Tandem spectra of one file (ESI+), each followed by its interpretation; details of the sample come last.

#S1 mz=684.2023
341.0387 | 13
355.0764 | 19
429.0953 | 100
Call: Likely siloxane background ion. A better scan would help confirm this. Confidence 0.93. Elutes at 3696 s.

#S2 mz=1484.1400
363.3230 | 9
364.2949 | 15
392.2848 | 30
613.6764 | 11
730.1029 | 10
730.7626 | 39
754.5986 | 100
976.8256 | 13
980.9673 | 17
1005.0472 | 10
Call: Ion formula probably C84H161N2O14P2+. This ion alone may not settle the call. Some main peaks are unassigned, so the spectrum may be mixed. Elutes at 3697 s.

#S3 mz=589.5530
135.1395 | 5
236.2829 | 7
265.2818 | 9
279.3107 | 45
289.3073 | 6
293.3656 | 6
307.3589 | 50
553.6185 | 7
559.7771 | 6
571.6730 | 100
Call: The ion is C39H73O3+. A better scan would help confirm this. Some main peaks are unassigned, so the spectrum may be mixed. Elutes at 3698 s.

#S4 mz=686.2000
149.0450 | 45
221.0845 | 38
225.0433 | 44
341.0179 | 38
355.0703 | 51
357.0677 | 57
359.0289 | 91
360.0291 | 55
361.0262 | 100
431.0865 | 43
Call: Likely siloxane background ion. Confidence 0.95. Elutes at 3700 s.

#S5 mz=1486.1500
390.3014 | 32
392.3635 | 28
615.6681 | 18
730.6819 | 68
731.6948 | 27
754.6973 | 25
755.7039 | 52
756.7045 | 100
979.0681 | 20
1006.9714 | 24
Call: Ion formula probably C82H164N2NaO14P2+. This ion alone may not settle the call. Some main peaks are unassigned, so the spectrum may be mixed. Elutes at 3702 s.

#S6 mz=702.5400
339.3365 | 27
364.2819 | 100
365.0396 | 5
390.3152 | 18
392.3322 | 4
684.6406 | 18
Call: Ion formula probably C39H77NO7P+. Elutes at 3702 s.

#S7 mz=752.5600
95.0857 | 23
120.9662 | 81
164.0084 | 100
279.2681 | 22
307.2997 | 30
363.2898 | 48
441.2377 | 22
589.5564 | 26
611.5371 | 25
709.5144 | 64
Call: Small ions: 95.0857 C7H11+. Elutes at 3703 s.

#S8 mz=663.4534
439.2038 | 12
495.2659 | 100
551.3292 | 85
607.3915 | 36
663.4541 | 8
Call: Neutral losses: C4H8 to 607.3915. [M+H]+ of C42H63O4P, probably Tris(2,4-di-tert-butylphenyl)phosphate, CC(C)(C)c1ccc(OP(=O)(Oc2ccc(C(C)(C)C)cc2C(C)(C)C)Oc2ccc(C(C)(C)C)cc2C(C)(C)C)c(C(C)(C)C)c1. Class: Organic phosphoric acids and derivatives. Confidence 0.80. Elutes at 3704 s.
Chance of each structure for C42H63O4P [M+H]+: Tris(2,4-di-tert-butylphenyl)phosphate, CC(C)(C)c1ccc(OP(=O)(Oc2ccc(C(C)(C)C)cc2C(C)(C)C)Oc2ccc(C(C)(C)C)cc2C(C)(C)C)c(C(C)(C)C)c1: 0.80; tris(3,5-ditert-butylphenyl) phosphate, CC(C)(C)c1cc(OP(=O)(Oc2cc(C(C)(C)C)cc(C(C)(C)C)c2)Oc2cc(C(C)(C)C)cc(C(C)(C)C)c2)cc(C(C)(C)C)c1: 0.04; other: 0.16

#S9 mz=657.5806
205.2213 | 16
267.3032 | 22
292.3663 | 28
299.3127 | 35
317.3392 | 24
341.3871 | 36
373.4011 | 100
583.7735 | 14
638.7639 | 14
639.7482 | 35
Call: The ion is C43H77O4+. A better scan would help confirm this. Elutes at 3709 s.

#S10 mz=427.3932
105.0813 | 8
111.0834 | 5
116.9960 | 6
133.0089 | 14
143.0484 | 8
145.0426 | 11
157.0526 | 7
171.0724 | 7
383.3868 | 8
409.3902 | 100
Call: Ion formula probably C30H51O+. Some main peaks are unassigned, so the spectrum may be mixed. Elutes at 3710 s.

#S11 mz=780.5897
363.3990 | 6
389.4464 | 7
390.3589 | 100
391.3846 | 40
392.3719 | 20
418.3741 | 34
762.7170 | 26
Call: Likely the lipid PE 40:3 (C45H84NO8P, [M+H-H2O]+). Confidence 0.77. Elutes at 3717 s.

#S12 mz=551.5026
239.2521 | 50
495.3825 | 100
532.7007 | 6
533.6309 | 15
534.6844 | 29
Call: The ion is C35H67O4+. A better scan would help confirm this. Elutes at 3719 s.

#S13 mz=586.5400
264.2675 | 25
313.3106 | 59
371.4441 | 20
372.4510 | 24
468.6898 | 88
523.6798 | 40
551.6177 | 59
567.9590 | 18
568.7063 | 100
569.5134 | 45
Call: Neutral losses: NH3 to 569.5134. Ion formula probably C35H72NO5+. Elutes at 3720 s.

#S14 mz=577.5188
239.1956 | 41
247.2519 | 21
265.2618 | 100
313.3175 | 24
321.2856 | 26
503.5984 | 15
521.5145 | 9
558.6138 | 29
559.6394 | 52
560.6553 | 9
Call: The ion is C37H69O4+. A better scan would help confirm this. Elutes at 3721 s.

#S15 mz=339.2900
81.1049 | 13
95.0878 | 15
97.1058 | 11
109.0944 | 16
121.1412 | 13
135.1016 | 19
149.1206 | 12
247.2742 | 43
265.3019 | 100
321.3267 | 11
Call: The ion is C21H39O3+. A better scan would help confirm this. Some main peaks are unassigned, so the spectrum may be mixed. Elutes at 3734 s.

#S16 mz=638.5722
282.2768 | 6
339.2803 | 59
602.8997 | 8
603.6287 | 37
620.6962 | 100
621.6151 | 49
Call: Ion formula probably C39H76NO5+. Some main peaks are unassigned, so the spectrum may be mixed. Elutes at 3737 s.

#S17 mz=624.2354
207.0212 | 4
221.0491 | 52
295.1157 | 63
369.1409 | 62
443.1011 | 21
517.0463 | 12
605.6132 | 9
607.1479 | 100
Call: Likely siloxane background ion. A better scan would help confirm this. Confidence 0.93. Elutes at 3739 s.

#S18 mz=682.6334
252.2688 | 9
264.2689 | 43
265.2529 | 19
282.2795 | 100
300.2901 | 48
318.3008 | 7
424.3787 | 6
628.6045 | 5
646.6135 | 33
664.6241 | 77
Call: Neutral losses: H2O to 664.6241, 2 H2O to 646.6135. A weak lead: Cer 42:1;O4, C42H83NO5, [M+H]+. Confidence 0.55. Elutes at 3739 s.

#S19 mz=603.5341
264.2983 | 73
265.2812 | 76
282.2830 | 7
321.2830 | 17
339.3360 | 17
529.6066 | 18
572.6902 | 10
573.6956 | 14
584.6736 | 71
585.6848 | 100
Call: Ion formula probably C39H71O4+. A better scan would help confirm this. Some main peaks are unassigned, so the spectrum may be mixed. Elutes at 3739 s.

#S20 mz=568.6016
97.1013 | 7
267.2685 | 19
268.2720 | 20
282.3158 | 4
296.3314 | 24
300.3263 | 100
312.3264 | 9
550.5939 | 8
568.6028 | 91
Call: Ranked ion formulas (unconfirmed): C37H78NO2+ 0.88. Top candidate: [M+H]+ of C37H77NO2. Under C37H78NO2+: main product ions: 300.3263 C19H42NO+, 296.3314 C20H42N+, 267.2685 C18H35O+. Elutes at 3739 s.

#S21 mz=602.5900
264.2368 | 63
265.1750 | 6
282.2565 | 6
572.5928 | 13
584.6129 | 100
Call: The ion is C40H76NO2+. A better scan would help confirm this. Some main peaks are unassigned, so the spectrum may be mixed. Elutes at 3742 s.

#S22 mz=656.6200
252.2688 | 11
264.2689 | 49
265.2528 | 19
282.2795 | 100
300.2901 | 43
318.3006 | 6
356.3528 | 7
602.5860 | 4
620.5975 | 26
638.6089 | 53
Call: Neutral losses: H2O to 638.6089, 2 H2O to 620.5975. Fragment formulas: 638.6089 C40H80NO4+, 282.2795 C18H36NO+. A weak lead: Cer 40:0;O4, C40H81NO5, [M+H]+. Confidence 0.55. Elutes at 3743 s.

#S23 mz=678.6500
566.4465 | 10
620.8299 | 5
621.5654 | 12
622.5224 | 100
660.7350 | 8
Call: Likely inorganic or metal-containing ion. Confidence 0.65. Elutes at 3748 s.

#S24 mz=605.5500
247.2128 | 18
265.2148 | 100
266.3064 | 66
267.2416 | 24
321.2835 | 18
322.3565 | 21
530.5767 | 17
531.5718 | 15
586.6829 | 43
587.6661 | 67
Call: The ion is C39H73O4+. A better scan would help confirm this. Elutes at 3752 s.

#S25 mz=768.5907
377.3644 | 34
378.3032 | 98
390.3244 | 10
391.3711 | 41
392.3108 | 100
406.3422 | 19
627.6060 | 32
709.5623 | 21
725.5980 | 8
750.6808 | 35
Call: Ion formula probably C44H83NO7P+. Confidence 0.58. Elutes at 3753 s.

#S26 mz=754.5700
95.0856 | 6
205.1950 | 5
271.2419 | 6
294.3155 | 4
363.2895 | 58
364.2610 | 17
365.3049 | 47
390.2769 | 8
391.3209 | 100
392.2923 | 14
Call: Ion formula probably C41H82NNaO7P+. This ion alone may not settle the call. Confidence 0.60. Elutes at 3755 s.

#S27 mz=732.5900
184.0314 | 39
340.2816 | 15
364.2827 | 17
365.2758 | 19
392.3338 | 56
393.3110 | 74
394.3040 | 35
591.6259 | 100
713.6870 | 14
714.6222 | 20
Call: Ion formula probably C41H83NO7P+. Elutes at 3758 s.

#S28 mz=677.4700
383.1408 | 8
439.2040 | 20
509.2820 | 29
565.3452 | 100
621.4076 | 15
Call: Neutral losses: C4H8 to 621.4076. Ion formula probably C43H66O4P+. Confidence 0.52. Elutes at 3762 s.

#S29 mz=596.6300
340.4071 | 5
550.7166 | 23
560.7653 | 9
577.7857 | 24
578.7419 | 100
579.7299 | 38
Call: Likely inorganic or metal-containing ion. Confidence 0.80. Elutes at 3765 s.

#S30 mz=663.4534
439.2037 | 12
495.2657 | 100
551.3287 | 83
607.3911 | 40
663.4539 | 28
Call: Neutral losses: C4H8 to 607.3911. [M+H]+ of C42H63O4P, probably Tris(2,4-di-tert-butylphenyl)phosphate, CC(C)(C)c1ccc(OP(=O)(Oc2ccc(C(C)(C)C)cc2C(C)(C)C)Oc2ccc(C(C)(C)C)cc2C(C)(C)C)c(C(C)(C)C)c1. Class: Organic phosphoric acids and derivatives. Confidence 0.80. Elutes at 3768 s.
Chance of each structure for C42H63O4P [M+H]+: Tris(2,4-di-tert-butylphenyl)phosphate, CC(C)(C)c1ccc(OP(=O)(Oc2ccc(C(C)(C)C)cc2C(C)(C)C)Oc2ccc(C(C)(C)C)cc2C(C)(C)C)c(C(C)(C)C)c1: 0.80; tris(3,5-ditert-butylphenyl) phosphate, CC(C)(C)c1cc(OP(=O)(Oc2cc(C(C)(C)C)cc(C(C)(C)C)c2)Oc2cc(C(C)(C)C)cc(C(C)(C)C)c2)cc(C(C)(C)C)c1: 0.04; other: 0.16

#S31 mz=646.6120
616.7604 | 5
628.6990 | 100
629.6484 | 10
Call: Likely inorganic or metal-containing ion. Confidence 0.65. Elutes at 3775 s.

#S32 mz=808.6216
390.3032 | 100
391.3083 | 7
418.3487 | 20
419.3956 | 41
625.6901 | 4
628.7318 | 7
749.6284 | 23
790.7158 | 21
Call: C47H87NO7P+; most likely C47H88NO8P as [M+H-H2O]+. No structure assigned. Confidence 0.77. Elutes at 3778 s.

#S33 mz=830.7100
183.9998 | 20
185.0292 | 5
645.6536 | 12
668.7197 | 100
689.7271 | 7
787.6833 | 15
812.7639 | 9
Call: A weak lead: SM 42:2;O2, C47H93N2O6P, [M+NH4]+. This ion alone may not settle the call. Confidence 0.61. Elutes at 3782 s.

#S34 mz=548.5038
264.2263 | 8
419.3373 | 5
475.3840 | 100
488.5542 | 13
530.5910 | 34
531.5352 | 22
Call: Ion formula probably C35H66NO3+. A better scan would help confirm this. Some main peaks are unassigned, so the spectrum may be mixed. Elutes at 3785 s.

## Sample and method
Sample origin: Homo sapiens
MS platform: LTQ Orbitrap Velos
This injection: extract: MPLEx chloroform/methanol, lipid phase; material: primary human airway epithelial cells; time: 36 h; method: lipidomics, positive mode, LC-MS/MS, LTQ Orbitrap Velos; treatment: mock infection
Dataset: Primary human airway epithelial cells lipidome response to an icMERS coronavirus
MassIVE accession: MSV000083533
